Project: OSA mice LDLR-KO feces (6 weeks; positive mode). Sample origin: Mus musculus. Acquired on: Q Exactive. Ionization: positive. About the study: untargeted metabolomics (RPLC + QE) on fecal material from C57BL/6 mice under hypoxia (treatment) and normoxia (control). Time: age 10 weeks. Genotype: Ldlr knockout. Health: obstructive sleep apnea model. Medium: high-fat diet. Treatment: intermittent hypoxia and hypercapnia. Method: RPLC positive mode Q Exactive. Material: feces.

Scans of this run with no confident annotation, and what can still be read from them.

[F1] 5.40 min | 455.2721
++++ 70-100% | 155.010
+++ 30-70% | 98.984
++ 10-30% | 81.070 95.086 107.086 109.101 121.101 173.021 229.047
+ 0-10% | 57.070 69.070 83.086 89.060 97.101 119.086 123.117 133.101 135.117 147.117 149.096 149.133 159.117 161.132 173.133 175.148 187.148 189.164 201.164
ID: Tentatively the lipid LPG O-15:1 (C21H43O8P, [M+H]+). Confidence 0.67.
Peaks:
m/z 229.047 C6H14O7P+
m/z 201.164 C15H21+
m/z 189.164 C14H21+
m/z 187.148 C14H19+
m/z 175.148 C13H19+
m/z 173.133 C13H17+
m/z 173.021 C3H10O6P+
m/z 161.132 C12H17+
m/z 159.117 C12H15+
m/z 155.010 C3H8O5P+
m/z 149.133 C11H17+
m/z 149.096 C10H13O+
m/z 147.117 C11H15+
m/z 135.117 C10H15+
m/z 133.101 C10H13+
m/z 123.117 C9H15+
m/z 119.086 C9H11+
m/z 109.101 C8H13+
m/z 107.086 C8H11+
m/z 98.984 H4O4P+
m/z 97.101 C7H13+
m/z 95.086 C7H11+
m/z 89.060 C4H9O2+
m/z 83.086 C6H11+
m/z 81.070 C6H9+
m/z 69.070 C5H9+
m/z 57.070 C4H9+

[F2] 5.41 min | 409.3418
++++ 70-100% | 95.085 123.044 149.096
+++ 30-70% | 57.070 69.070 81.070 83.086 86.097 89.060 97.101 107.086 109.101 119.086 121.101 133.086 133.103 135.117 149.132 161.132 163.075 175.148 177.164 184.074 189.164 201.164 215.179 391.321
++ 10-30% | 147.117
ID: By mass alone: 161.132 C12H17+, 149.132 C11H17+, 147.117 C11H15+, 135.117 C10H15+, 119.086 C9H11+, 109.101 C8H13+, 107.086 C8H11+, 97.101 C7H13+, 95.085 C7H11+, 89.060 C4H9O2+, 86.097 C5H12N+, 83.086 C6H11+, 81.070 C6H9+, 69.070 C5H9+, 57.070 C4H9+.

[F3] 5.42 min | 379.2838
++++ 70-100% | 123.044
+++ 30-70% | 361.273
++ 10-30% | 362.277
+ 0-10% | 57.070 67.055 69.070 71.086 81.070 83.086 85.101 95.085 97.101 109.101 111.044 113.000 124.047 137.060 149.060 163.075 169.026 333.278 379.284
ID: Ion formula C23H39O4+; adduct and structure open. A better scan would help confirm this. Confidence 0.94.
Peaks:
m/z 379.284 C23H39O4+ (precursor)
m/z 361.273 C23H37O3+ (loss of H2O)
m/z 149.060 C9H9O2+
m/z 123.044 C7H7O2+
m/z 95.085 C7H11+
m/z 81.070 C6H9+
m/z 57.070 C4H9+

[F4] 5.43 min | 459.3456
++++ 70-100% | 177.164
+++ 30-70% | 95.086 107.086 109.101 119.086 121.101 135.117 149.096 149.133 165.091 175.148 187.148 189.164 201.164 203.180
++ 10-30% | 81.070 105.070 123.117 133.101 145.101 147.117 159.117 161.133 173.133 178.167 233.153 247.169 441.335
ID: Neutral losses: H2O to 441.335. By mass alone: 173.133 C13H17+, 161.133 C12H17+, 159.117 C12H15+, 149.133 C11H17+, 147.117 C11H15+, 145.101 C11H13+, 135.117 C10H15+, 133.101 C10H13+, 123.117 C9H15+, 119.086 C9H11+, 109.101 C8H13+, 107.086 C8H11+, 105.070 C8H9+, 95.086 C7H11+, 81.070 C6H9+. Formula candidates: C24H47N2O6+ (score 0.09, explains 100%).

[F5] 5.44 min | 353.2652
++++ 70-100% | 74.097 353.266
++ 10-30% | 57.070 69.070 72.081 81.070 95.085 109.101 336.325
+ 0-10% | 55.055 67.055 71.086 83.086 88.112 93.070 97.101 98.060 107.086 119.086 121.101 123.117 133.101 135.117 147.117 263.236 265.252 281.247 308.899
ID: Tentative composition C21H37O4+. The call may need more than this one scan.

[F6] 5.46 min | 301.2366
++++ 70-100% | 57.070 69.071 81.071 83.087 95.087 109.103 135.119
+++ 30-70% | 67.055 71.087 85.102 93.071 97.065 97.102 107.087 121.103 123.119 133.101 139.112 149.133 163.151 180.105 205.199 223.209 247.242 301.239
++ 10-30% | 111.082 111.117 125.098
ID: C17H33O4+; most likely C17H32O4 as [M+H]+. No structure assigned. A better scan would help confirm this. Confidence 0.86.
Peaks:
m/z 301.239 C17H33O4+ (precursor)
m/z 149.133 C11H17+ (loss of C6H16O4)
m/z 139.112 C9H15O+ (loss of C8H18O3)
m/z 133.101 C10H13+ (loss of C7H20O4)
m/z 111.117 C8H15+ (loss of C9H18O4)
m/z 107.087 C8H11+ (loss of C9H22O4)
m/z 97.102 C7H13+
m/z 97.065 C6H9O+
m/z 95.087 C7H11+
m/z 93.071 C7H9+
m/z 85.102 C6H13+
m/z 83.087 C6H11+
m/z 81.071 C6H9+
m/z 71.087 C5H11+
m/z 69.071 C5H9+
m/z 67.055 C5H7+
m/z 57.070 C4H9+

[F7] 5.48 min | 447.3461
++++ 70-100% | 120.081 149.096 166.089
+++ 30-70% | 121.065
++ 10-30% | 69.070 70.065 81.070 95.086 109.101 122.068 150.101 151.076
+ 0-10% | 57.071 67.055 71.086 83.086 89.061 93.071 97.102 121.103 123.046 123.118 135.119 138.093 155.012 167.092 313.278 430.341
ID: By mass alone: 120.081 C8H10N+, 109.101 C8H13+, 97.102 C7H13+, 95.086 C7H11+, 93.071 C7H9+, 89.061 C4H9O2+, 83.086 C6H11+, 81.070 C6H9+, 71.086 C5H11+, 70.065 C4H8N+, 69.070 C5H9+, 67.055 C5H7+, 57.071 C4H9+.

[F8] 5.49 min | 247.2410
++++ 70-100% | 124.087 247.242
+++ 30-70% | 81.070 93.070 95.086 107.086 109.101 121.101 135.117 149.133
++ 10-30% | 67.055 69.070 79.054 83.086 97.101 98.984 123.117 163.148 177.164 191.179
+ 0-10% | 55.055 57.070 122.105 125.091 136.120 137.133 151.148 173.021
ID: Ion formula C18H31+; adduct and structure open. Confidence 1.00.
Peaks:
m/z 247.242 C18H31+ (precursor)
m/z 191.179 C14H23+ (loss of C4H8)
m/z 177.164 C13H21+ (loss of C5H10)
m/z 163.148 C12H19+ (loss of C6H12)
m/z 151.148 C11H19+ (loss of C7H12)
m/z 149.133 C11H17+ (loss of C7H14)
m/z 137.133 C10H17+ (loss of C8H14)
m/z 135.117 C10H15+ (loss of C8H16)
m/z 123.117 C9H15+ (loss of C9H16)
m/z 109.101 C8H13+ (loss of C10H18)
m/z 107.086 C8H11+ (loss of C10H20)
m/z 97.101 C7H13+ (loss of C11H18)
m/z 95.086 C7H11+ (loss of C11H20)
m/z 93.070 C7H9+ (loss of C11H22)
m/z 83.086 C6H11+ (loss of C12H20)
m/z 81.070 C6H9+ (loss of C12H22)
m/z 79.054 C6H7+ (loss of C12H24)
m/z 69.070 C5H9+ (loss of C13H22)
m/z 67.055 C5H7+ (loss of C13H24)
m/z 57.070 C4H9+ (loss of C14H22)
m/z 55.055 C4H7+ (loss of C14H24)

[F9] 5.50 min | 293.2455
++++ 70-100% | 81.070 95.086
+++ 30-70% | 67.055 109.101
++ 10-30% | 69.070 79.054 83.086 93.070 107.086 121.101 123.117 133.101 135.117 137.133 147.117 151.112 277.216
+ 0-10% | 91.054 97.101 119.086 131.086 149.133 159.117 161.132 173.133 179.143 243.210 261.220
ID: Tentatively the lipid FA 18:3 methyl ester (C19H32O2, [M+H]+). A better scan would help confirm this. Confidence 0.60.
Peaks:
m/z 277.216 C18H29O2+ (loss of CH4)
m/z 261.220 C18H29O+ (loss of CH4O)
m/z 243.210 C18H27+ (loss of CH6O2)
m/z 179.143 C12H19O+ (loss of C7H14O)
m/z 161.132 C12H17+ (loss of C7H16O2)
m/z 159.117 C12H15+ (loss of C7H18O2)
m/z 151.112 C10H15O+ (loss of C9H18O)
m/z 149.133 C11H17+ (loss of C8H16O2)
m/z 147.117 C11H15+ (loss of C8H18O2)
m/z 137.133 C10H17+ (loss of C9H16O2)
m/z 135.117 C10H15+ (loss of C9H18O2)
m/z 133.101 C10H13+ (loss of C9H20O2)
m/z 131.086 C10H11+ (loss of C9H22O2)
m/z 123.117 C9H15+ (loss of C10H18O2)
m/z 119.086 C9H11+ (loss of C10H22O2)
m/z 109.101 C8H13+ (loss of C11H20O2)
m/z 107.086 C8H11+ (loss of C11H22O2)
m/z 97.101 C7H13+ (loss of C12H20O2)
m/z 95.086 C7H11+ (loss of C12H22O2)
m/z 93.070 C7H9+
m/z 91.054 C7H7+
m/z 83.086 C6H11+
m/z 81.070 C6H9+
m/z 79.054 C6H7+
m/z 69.070 C5H9+
m/z 67.055 C5H7+

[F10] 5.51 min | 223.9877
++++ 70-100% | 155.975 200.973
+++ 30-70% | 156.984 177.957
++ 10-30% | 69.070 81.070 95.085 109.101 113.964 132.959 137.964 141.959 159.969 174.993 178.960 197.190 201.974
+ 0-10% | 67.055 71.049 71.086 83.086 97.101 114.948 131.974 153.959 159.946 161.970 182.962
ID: Reads as inorganic or metal-containing ion. Confidence 0.80.

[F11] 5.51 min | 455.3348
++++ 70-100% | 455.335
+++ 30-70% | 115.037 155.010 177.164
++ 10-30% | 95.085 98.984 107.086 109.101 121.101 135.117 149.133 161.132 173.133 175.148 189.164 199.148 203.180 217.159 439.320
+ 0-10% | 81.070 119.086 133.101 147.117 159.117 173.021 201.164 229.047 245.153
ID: By mass alone: 173.133 C13H17+, 161.132 C12H17+, 159.117 C12H15+, 149.133 C11H17+, 147.117 C11H15+, 135.117 C10H15+, 133.101 C10H13+, 119.086 C9H11+, 109.101 C8H13+, 107.086 C8H11+, 95.085 C7H11+, 81.070 C6H9+.

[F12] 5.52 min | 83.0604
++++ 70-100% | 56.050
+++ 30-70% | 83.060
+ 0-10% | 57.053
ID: C4H7N2+; most likely C4H6N2 as [M+H]+. No structure assigned. Confidence 0.83.
Possible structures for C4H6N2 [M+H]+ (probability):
0.29 Fomepizole, Cc1cn[nH]c1
0.08 4-methylimidazole, Cc1cnc[nH]1
0.08 1-Methylimidazole, Cn1ccnc1
0.04 2-Methylimidazole, Cc1ncc[nH]1
0.51 none of these
Peaks:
m/z 83.060 C4H7N2+ (precursor)
m/z 56.050 C3H6N+ (loss of HCN)

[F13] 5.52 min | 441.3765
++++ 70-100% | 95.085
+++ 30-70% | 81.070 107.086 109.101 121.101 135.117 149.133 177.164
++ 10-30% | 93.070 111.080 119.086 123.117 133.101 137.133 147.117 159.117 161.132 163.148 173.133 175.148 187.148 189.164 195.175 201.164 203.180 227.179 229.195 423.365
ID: Tentative composition C30H49O2+. A better scan would help confirm this. Confidence 0.78.
Peaks:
m/z 423.365 C30H47O+ (loss of H2O)
m/z 229.195 C17H25+
m/z 227.179 C17H23+
m/z 203.180 C15H23+
m/z 201.164 C15H21+
m/z 195.175 C13H23O+
m/z 189.164 C14H21+
m/z 187.148 C14H19+
m/z 177.164 C13H21+
m/z 175.148 C13H19+
m/z 173.133 C13H17+
m/z 163.148 C12H19+
m/z 161.132 C12H17+
m/z 159.117 C12H15+
m/z 149.133 C11H17+
m/z 147.117 C11H15+
m/z 137.133 C10H17+
m/z 135.117 C10H15+
m/z 133.101 C10H13+
m/z 123.117 C9H15+
m/z 119.086 C9H11+
m/z 111.080 C7H11O+
m/z 109.101 C8H13+
m/z 107.086 C8H11+
m/z 95.085 C7H11+
m/z 93.070 C7H9+
m/z 81.070 C6H9+

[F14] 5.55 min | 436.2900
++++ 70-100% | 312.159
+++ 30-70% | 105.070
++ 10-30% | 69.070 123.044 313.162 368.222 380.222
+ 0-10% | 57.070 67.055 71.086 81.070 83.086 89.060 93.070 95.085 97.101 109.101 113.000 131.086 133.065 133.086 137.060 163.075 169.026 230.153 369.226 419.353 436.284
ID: By mass alone: 105.070 C8H9+, 97.101 C7H13+, 95.085 C7H11+, 89.060 C4H9O2+, 81.070 C6H9+, 71.086 C5H11+, 69.070 C5H9+, 57.070 C4H9+. Formula candidates: C21H42NO8+ (score 0.09, explains 63%).

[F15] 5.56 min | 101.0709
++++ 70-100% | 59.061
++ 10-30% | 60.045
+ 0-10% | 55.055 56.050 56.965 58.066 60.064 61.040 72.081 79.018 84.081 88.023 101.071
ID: C4H9N2O+; most likely C4H8N2O as [M+H]+. No structure assigned. Confidence 0.79.
Possible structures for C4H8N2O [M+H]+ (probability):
0.19 N-(1-aminoethenyl)acetamide, C=C(N)NC(C)=O
0.07 N-(methyliminomethyl)acetamide, CN=CNC(C)=O
0.74 none of these
Peaks:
m/z 101.071 C4H9N2O+ (precursor)
m/z 60.045 C2H6NO+ (loss of C2H3N)
m/z 59.061 C2H7N2+ (loss of C2H2O)
m/z 56.050 C3H6N+ (loss of CH3NO)

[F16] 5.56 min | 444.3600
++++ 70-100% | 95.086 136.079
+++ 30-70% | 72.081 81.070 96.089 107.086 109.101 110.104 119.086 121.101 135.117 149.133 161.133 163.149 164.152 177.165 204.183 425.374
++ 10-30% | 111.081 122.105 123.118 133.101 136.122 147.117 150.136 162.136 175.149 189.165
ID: By mass alone: 163.149 C12H19+, 161.133 C12H17+, 149.133 C11H17+, 147.117 C11H15+, 135.117 C10H15+, 133.101 C10H13+, 119.086 C9H11+, 109.101 C8H13+, 107.086 C8H11+, 95.086 C7H11+, 81.070 C6H9+, 72.081 C4H10N+.

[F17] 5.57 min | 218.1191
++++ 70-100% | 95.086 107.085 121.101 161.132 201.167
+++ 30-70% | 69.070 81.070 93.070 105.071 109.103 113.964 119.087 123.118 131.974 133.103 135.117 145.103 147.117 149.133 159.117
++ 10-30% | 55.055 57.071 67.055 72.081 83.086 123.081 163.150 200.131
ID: By mass alone: 159.117 C12H15+, 147.117 C11H15+, 135.117 C10H15+, 123.118 C9H15+, 123.081 C8H11O+, 109.103 C8H13+, 107.085 C8H11+, 105.071 C8H9+, 95.086 C7H11+, 93.070 C7H9+, 83.086 C6H11+, 81.070 C6H9+, 72.081 C4H10N+, 69.070 C5H9+, 67.055 C5H7+, 57.071 C4H9+, 55.055 C4H7+.

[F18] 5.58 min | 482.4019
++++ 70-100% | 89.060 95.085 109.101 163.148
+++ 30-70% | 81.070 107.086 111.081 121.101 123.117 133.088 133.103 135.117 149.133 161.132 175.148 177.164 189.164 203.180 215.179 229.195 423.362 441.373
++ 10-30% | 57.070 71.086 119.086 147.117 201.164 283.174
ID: Ion formula C25H56NO7+; adduct and structure open. Class: Organooxygen compounds. A better scan would help confirm this. Confidence 0.91.
Peaks:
m/z 283.174 C12H27O7+ (loss of C13H29N)
m/z 229.195 C17H25+
m/z 215.179 C16H23+
m/z 203.180 C15H23+
m/z 201.164 C15H21+
m/z 189.164 C14H21+
m/z 177.164 C13H21+
m/z 175.148 C13H19+
m/z 163.148 C12H19+
m/z 161.132 C12H17+
m/z 149.133 C11H17+
m/z 147.117 C11H15+
m/z 135.117 C10H15+
m/z 123.117 C9H15+
m/z 119.086 C9H11+
m/z 111.081 C7H11O+
m/z 109.101 C8H13+
m/z 107.086 C8H11+
m/z 95.085 C7H11+
m/z 81.070 C6H9+
m/z 71.086 C5H11+
m/z 57.070 C4H9+

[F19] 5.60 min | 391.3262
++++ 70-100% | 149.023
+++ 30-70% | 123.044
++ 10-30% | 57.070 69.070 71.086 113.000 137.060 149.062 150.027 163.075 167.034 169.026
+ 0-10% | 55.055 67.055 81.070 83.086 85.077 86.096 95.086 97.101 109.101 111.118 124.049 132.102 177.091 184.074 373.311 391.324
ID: By mass alone: 109.101 C8H13+, 97.101 C7H13+, 95.086 C7H11+, 86.096 C5H12N+, 83.086 C6H11+, 81.070 C6H9+, 71.086 C5H11+, 69.070 C5H9+, 57.070 C4H9+, 55.055 C4H7+.
